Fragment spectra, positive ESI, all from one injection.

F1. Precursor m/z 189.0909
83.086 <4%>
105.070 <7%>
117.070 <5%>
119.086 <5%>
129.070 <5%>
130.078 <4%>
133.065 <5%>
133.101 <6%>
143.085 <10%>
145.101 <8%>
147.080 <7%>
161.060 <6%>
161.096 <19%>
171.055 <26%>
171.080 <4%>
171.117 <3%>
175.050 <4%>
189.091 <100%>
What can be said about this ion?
Composition C12H13O2+; not identified further. (p = 0.99). tR 4.7 min.
Peak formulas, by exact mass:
189.091 C12H13O2+ (precursor)
171.080 C12H11O+ loss of H2O
161.096 C11H13O+ loss of CO
161.060 C10H9O2+ loss of C2H4
147.080 C10H11O+ loss of C2H2O
145.101 C11H13+ loss of CO2
143.085 C11H11+ loss of CH2O2
133.101 C10H13+ loss of C2O2
133.065 C9H9O+ loss of C3H4O
130.078 C10H10+•
129.070 C10H9+ loss of C2H4O2
119.086 C9H11+ loss of C3H2O2
117.070 C9H9+ loss of C3H4O2
105.070 C8H9+ loss of C4H4O2

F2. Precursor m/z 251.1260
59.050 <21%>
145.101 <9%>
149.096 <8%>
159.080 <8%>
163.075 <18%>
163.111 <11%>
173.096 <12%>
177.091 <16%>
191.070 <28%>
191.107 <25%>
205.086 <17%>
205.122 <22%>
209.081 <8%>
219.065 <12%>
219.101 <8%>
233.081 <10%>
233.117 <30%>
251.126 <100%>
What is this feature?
Neutral losses: H2O to 233.117, CH4O to 219.101, CH2O2 to 205.122, C2H6O to 205.086. By mass alone: 173.096 C12H13O+, 149.096 C10H13O+, 145.101 C11H13+. No formula scored well. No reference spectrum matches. tR 5.0 min.

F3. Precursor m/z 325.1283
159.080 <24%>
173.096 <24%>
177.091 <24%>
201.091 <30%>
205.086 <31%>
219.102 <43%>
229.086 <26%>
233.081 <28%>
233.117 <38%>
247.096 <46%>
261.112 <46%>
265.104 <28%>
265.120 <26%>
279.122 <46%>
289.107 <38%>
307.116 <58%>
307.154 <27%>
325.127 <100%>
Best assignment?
C16H21O7+; most likely C16H20O7 as [M+H]+. No structure assigned. (p = 0.87). tR 4.8 min.
Peak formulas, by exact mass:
325.127 C16H21O7+ (precursor)
279.122 C15H19O5+ loss of CH2O2
261.112 C15H17O4+ loss of CH2O2 + H2O
247.096 C14H15O4+ loss of C2H6O3
233.117 C14H17O3+ loss of C2H4O4
233.081 C13H13O4+ loss of C3H8O3
229.086 C14H13O3+ loss of C2H8O4
219.102 C13H15O3+ loss of C3H6O4
205.086 C12H13O3+ loss of C4H8O4
201.091 C13H13O2+ loss of C3H8O5
177.091 C11H13O2+ loss of C5H8O5
173.096 C12H13O+ loss of C4H8O6
159.080 C11H11O+ loss of C5H10O6

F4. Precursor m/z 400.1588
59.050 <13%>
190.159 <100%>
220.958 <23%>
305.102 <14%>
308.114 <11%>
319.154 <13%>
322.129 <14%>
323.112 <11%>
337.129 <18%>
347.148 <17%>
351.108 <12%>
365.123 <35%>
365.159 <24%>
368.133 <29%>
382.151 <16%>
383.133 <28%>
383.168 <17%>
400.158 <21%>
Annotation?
Best ion formula, uncertain: C18H26NO9+. A better scan would help confirm this. (p = 0.79). tR 4.8 min.
Peak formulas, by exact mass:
400.158 C18H26NO9+ (precursor)
382.151 C18H24NO8+ loss of H2O
365.123 C18H21O8+ loss of H2O + NH3
351.108 C17H19O8+ loss of CH7NO
337.129 C17H21O7+ loss of CH5NO2
322.129 C16H20NO6+ loss of C2H6O3
308.114 C15H18NO6+ loss of C3H8O3
305.102 C16H17O6+ loss of C2H9NO3
190.159 C13H20N+
59.050 C3H7O+

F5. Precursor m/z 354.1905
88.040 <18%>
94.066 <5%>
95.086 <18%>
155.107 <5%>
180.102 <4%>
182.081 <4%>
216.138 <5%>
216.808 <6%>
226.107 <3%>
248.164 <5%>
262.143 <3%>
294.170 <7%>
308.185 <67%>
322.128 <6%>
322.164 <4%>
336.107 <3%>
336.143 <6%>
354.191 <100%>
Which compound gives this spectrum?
C18H28NO6+; most likely C18H27NO6 as [M+H]+. No structure assigned. (p = 0.89). tR 4.7 min.
Peak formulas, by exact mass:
354.191 C18H28NO6+ (precursor)
308.185 C17H26NO4+ loss of CH2O2
294.170 C16H24NO4+ loss of C2H4O2
248.164 C15H22NO2+ loss of C3H6O4
226.107 C11H16NO4+ loss of C7H12O2
216.138 C14H18NO+ loss of C4H10O5
182.081 C9H12NO3+ loss of C9H16O3
180.102 C10H14NO2+ loss of C8H14O4
155.107 C9H15O2+ loss of C9H13NO4
95.086 C7H11+
94.066 C6H8N+
88.040 C3H6NO2+

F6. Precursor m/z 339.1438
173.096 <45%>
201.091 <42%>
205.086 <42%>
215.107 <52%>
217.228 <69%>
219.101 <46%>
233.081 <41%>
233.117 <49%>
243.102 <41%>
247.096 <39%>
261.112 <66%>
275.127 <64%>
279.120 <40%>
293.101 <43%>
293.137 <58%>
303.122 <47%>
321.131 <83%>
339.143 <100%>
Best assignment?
C17H23O7+; most likely C17H22O7 as [M+H]+. No structure assigned. (p = 0.97). tR 4.8 min.
Peak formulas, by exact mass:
339.143 C17H23O7+ (precursor)
275.127 C16H19O4+ loss of CH2O2 + H2O
261.112 C15H17O4+ loss of C2H6O3
247.096 C14H15O4+ loss of C3H8O3
243.102 C15H15O3+ loss of C2H8O4
233.117 C14H17O3+ loss of C3H6O4
233.081 C13H13O4+ loss of C4H10O3
219.101 C13H15O3+ loss of C4H8O4
215.107 C14H15O2+ loss of C3H8O5
205.086 C12H13O3+ loss of C5H10O4
201.091 C13H13O2+ loss of C4H10O5
173.096 C12H13O+ loss of C5H10O6

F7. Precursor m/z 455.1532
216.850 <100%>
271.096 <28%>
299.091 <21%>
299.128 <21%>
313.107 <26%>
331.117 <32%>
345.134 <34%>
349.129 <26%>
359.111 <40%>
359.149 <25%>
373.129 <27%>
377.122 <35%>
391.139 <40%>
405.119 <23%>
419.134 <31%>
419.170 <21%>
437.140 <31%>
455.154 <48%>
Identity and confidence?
C21H27O11+; most likely C21H26O11 as [M+H]+. No structure assigned. (p = 0.82). tR 5.0 min.
Peak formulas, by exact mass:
455.154 C21H27O11+ (precursor)
419.134 C21H23O9+ loss of 2 H2O
405.119 C20H21O9+ loss of CH6O2
391.139 C20H23O8+ loss of CH2O2 + H2O
373.129 C20H21O7+ loss of CH6O4
359.149 C20H23O6+ loss of CH4O5
349.129 C18H21O7+ loss of C3H6O4
345.134 C19H21O6+ loss of C2H6O5
331.117 C18H19O6+ loss of C3H8O5
313.107 C18H17O5+ loss of C3H10O6
299.128 C18H19O4+ loss of C3H8O7

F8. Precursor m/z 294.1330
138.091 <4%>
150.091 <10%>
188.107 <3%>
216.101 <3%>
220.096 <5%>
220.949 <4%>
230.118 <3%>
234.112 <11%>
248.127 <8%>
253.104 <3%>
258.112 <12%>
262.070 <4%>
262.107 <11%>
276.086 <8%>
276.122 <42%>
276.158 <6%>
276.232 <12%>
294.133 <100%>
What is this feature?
C15H20NO5+; most likely C15H19NO5 as [M+H]+. No structure assigned. tR 4.8 min.

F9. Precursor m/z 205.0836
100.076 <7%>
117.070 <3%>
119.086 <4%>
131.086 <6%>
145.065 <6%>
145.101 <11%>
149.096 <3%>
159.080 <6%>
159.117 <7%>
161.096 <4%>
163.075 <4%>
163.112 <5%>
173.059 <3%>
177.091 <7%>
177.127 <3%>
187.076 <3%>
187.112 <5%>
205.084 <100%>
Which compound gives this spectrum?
Best ion formula, uncertain: C10H14NaO3+. tR 5.1 min.

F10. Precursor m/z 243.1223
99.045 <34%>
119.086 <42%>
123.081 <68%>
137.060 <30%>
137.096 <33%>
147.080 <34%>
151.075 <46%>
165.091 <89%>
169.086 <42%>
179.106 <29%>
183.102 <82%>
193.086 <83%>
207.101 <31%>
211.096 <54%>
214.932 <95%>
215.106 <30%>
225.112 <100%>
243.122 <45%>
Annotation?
C12H19O5+; most likely C12H18O5 as [M+H]+. No structure assigned. (p = 0.85). tR 4.8 min.
Peak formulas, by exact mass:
243.122 C12H19O5+ (precursor)
225.112 C12H17O4+ loss of H2O
211.096 C11H15O4+ loss of CH4O
207.101 C12H15O3+ loss of 2 H2O
193.086 C11H13O3+ loss of CH6O2
183.102 C10H15O3+ loss of C2H4O2
179.106 C11H15O2+ loss of CH2O2 + H2O
169.086 C9H13O3+ loss of C3H6O2
165.091 C10H13O2+ loss of C2H6O3
151.075 C9H11O2+ loss of C3H8O3
147.080 C10H11O+ loss of C2H8O4
137.096 C9H13O+ loss of C3H6O4
137.060 C8H9O2+ loss of C4H10O3
123.081 C8H11O+ loss of C4H8O4
119.086 C9H11+ loss of C3H8O5
99.045 C5H7O2+ loss of C7H12O3

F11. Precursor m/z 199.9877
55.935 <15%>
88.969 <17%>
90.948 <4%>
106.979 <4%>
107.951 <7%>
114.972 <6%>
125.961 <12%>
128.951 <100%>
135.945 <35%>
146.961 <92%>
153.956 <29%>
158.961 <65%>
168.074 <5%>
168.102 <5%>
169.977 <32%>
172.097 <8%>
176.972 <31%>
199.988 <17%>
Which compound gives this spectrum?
Reads as inorganic or metal-containing ion. (p = 0.80). tR 4.8 min.

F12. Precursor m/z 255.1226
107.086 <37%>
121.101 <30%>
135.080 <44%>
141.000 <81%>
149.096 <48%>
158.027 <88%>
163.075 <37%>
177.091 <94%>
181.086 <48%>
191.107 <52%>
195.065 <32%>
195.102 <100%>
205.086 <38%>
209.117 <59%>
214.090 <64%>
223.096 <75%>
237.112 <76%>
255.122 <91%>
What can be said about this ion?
C13H19O5+; most likely C13H18O5 as [M+H]+. No structure assigned. (p = 0.82). tR 5.2 min.
Peak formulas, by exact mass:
255.122 C13H19O5+ (precursor)
237.112 C13H17O4+ loss of H2O
223.096 C12H15O4+ loss of CH4O
209.117 C12H17O3+ loss of CH2O2
205.086 C12H13O3+ loss of CH6O2
195.102 C11H15O3+ loss of C2H4O2
195.065 C10H11O4+ loss of C3H8O
191.107 C12H15O2+ loss of CH2O2 + H2O
181.086 C10H13O3+ loss of C3H6O2
177.091 C11H13O2+ loss of C2H6O3
163.075 C10H11O2+ loss of C3H8O3
149.096 C10H13O+ loss of C3H6O4
135.080 C9H11O+ loss of C4H8O4
121.101 C9H13+ loss of C4H6O5
107.086 C8H11+ loss of C5H8O5

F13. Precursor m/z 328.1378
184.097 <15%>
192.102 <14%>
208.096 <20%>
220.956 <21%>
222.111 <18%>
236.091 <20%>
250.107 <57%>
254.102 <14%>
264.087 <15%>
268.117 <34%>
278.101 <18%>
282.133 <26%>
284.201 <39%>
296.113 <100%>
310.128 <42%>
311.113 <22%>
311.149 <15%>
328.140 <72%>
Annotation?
Best ion formula, uncertain: C15H22NO7+. tR 4.7 min.

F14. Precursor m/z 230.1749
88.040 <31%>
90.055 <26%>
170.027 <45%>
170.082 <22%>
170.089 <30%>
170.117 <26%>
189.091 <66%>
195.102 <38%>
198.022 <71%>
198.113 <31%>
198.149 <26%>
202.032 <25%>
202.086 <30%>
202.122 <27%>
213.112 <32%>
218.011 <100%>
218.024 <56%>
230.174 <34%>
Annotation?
Best ion formula, uncertain: C12H24NO3+. tR 4.7 min.

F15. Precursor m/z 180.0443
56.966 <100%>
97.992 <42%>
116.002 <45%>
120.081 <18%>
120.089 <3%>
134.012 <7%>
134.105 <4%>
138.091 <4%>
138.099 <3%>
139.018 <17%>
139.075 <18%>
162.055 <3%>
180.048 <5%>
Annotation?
Likely calcium adduct ion: CaC6H10N3O+. (p = 0.77). tR 5.2 min.

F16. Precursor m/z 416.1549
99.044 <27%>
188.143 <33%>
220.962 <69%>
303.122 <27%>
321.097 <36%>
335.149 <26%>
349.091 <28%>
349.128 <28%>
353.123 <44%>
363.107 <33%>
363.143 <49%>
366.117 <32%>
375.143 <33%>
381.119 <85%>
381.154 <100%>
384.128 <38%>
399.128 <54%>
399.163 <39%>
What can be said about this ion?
Best ion formula, uncertain: C18H26NO10+. tR 4.7 min.

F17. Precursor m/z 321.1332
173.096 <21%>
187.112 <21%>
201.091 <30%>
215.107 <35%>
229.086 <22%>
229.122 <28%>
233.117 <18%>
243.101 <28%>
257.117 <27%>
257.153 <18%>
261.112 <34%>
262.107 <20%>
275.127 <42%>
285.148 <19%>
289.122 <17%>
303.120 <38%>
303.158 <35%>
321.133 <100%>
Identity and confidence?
Composition C17H21O6+; not identified further. This ion alone may not settle the call. (p = 0.97). tR 5.1 min.
Peak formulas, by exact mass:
321.133 C17H21O6+ (precursor)
261.112 C15H17O4+ loss of C2H4O2
257.117 C16H17O3+ loss of CH2O2 + H2O
243.101 C15H15O3+ loss of C2H6O3
233.117 C14H17O3+ loss of C3H4O3
229.122 C15H17O2+ loss of C2H4O4
229.086 C14H13O3+ loss of C3H8O3
215.107 C14H15O2+ loss of C3H6O4
201.091 C13H13O2+ loss of C4H8O4
187.112 C13H15O+ loss of C4H6O5
173.096 C12H13O+ loss of C5H8O5

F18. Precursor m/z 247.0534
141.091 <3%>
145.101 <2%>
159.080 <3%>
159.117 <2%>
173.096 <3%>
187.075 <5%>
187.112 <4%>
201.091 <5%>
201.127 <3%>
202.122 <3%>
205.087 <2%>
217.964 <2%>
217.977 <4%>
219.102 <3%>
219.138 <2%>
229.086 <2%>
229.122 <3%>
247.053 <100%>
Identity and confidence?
By mass alone: 159.080 C11H11O+. No formula scored well. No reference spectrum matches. tR 4.7 min.

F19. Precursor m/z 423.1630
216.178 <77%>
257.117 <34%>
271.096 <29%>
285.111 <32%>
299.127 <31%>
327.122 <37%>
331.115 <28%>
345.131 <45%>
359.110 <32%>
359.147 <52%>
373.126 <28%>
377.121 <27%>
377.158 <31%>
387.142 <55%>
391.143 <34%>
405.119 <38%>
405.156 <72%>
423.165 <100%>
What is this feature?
Neutral losses: 2 H2O to 387.142, CH2O2 to 377.158, C2H6O to 377.121, CH2O2 + H2O to 359.147. No formula scored well. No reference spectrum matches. tR 5.0 min.

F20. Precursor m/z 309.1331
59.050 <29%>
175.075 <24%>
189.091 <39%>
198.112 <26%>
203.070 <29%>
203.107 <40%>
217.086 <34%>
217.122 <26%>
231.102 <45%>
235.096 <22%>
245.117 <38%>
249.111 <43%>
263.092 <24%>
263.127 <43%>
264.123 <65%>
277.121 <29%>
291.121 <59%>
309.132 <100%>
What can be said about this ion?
C16H21O6+; most likely C16H20O6 as [M+H]+. No structure assigned. (p = 0.77). tR 4.8 min.
Peak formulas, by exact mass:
309.132 C16H21O6+ (precursor)
263.127 C15H19O4+ loss of CH2O2
263.092 C14H15O5+ loss of C2H6O
245.117 C15H17O3+ loss of CH2O2 + H2O
235.096 C13H15O4+ loss of C3H6O2
231.102 C14H15O3+ loss of C2H6O3
217.122 C14H17O2+ loss of C2H4O4
217.086 C13H13O3+ loss of C3H8O3
203.107 C13H15O2+ loss of C3H6O4
203.070 C12H11O3+ loss of C4H10O3
189.091 C12H13O2+ loss of C4H8O4
175.075 C11H11O2+ loss of C5H10O4
59.050 C3H7O+

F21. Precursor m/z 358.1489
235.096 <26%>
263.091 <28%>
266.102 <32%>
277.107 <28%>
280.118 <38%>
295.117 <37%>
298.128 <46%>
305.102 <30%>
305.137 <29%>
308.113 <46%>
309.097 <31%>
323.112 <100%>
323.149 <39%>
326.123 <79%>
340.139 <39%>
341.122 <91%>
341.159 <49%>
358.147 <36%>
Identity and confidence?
Best ion formula, uncertain: C16H24NO8+. (p = 0.58). tR 4.8 min.
Peak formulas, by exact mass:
358.147 C16H24NO8+ (precursor)
340.139 C16H22NO7+ loss of H2O
326.123 C15H20NO7+ loss of CH4O
309.097 C15H17O7+ loss of CH7NO
308.113 C15H18NO6+ loss of CH6O2
305.102 C16H17O6+ loss of 2 H2O + NH3
298.128 C14H20NO6+ loss of C2H4O2
295.117 C15H19O6+ loss of CH5NO2
280.118 C14H18NO5+ loss of C2H6O3
277.107 C15H17O5+ loss of CH7NO3
266.102 C13H16NO5+ loss of C3H8O3
263.091 C14H15O5+ loss of C2H9NO3
235.096 C13H15O4+ loss of C3H9NO4

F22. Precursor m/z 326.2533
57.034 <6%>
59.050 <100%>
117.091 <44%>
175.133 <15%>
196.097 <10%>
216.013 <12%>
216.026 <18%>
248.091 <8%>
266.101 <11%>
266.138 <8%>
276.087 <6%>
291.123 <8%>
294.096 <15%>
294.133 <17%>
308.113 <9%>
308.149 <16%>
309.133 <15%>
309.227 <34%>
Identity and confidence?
[M+NH4]+ of C15H32O6; probably PPG (5), CC(O)COC(C)COC(C)COC(C)COC(C)CO or a near isomer. (p = 0.81). tR 5.1 min.
Ranked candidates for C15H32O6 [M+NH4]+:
0.39 PPG (5), CC(O)COC(C)COC(C)COC(C)COC(C)CO
0.07 OCCCOCCCOCCCOCCCOCCCO
0.05 CC(O)COC(C)COCC(C)OCC(C)OCC(C)O
0.04 CC(O)COCC(C)OC(C)COCC(C)OC(C)CO
0.45 other
Peak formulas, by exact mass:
309.227 C15H33O6+ loss of NH3
175.133 C9H19O3+ loss of C6H17NO3
117.091 C6H13O2+
59.050 C3H7O+
57.034 C3H5O+

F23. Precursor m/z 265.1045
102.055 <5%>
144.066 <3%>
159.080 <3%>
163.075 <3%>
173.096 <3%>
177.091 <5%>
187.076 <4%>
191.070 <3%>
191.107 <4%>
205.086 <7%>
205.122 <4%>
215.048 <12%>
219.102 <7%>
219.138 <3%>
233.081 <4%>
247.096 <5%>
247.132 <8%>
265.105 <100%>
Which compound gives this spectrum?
Composition C12H18NaO5+; not identified further. This ion alone may not settle the call. tR 4.9 min.

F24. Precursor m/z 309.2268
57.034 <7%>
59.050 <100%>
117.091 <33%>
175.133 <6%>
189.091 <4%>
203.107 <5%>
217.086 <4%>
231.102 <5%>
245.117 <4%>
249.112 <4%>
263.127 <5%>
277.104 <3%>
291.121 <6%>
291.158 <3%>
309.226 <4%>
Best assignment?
C15H33O6+; most likely C15H32O6 as [M+H]+. No structure assigned. Class: Organooxygen compounds. A better scan would help confirm this. (p = 0.93). tR 5.0 min.
Ranked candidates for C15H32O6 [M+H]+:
0.30 PPG (5), CC(O)COC(C)COC(C)COC(C)COC(C)CO
0.04 CC(O)COCC(C)OC(C)COCC(C)OC(C)CO
0.03 CC(O)COC(C)COCC(C)OCC(C)OCC(C)O
0.63 other
Peak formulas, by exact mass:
309.226 C15H33O6+ (precursor)
175.133 C9H19O3+ loss of C6H14O3
117.091 C6H13O2+ loss of C9H20O4
59.050 C3H7O+
57.034 C3H5O+

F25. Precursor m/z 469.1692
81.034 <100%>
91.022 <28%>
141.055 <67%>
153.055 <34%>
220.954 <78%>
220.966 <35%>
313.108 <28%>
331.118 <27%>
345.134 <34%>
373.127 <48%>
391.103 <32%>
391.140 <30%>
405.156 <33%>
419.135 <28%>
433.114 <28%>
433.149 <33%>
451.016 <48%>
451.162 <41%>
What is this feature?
C22H29O11+; most likely C22H28O11 as [M+H]+. No structure assigned. A better scan would help confirm this. (p = 0.72). tR 4.8 min.
Peak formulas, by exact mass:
433.149 C22H25O9+ loss of 2 H2O
419.135 C21H23O9+ loss of CH6O2
405.156 C21H25O8+ loss of CH2O2 + H2O
391.140 C20H23O8+ loss of C2H6O3
391.103 C19H19O9+ loss of C3H10O2
345.134 C19H21O6+ loss of C3H8O5
331.118 C18H19O6+ loss of C4H10O5
153.055 C8H9O3+
141.055 C7H9O3+
81.034 C5H5O+

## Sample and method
Source given for the study: environmental samples
Study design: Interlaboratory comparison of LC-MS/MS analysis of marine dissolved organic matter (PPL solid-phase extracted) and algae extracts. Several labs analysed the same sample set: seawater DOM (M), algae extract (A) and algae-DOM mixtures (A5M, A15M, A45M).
Extract: PPL solid-phase extraction
Method: laboratory 8
Material: algae extract 5% in marine DOM
Study: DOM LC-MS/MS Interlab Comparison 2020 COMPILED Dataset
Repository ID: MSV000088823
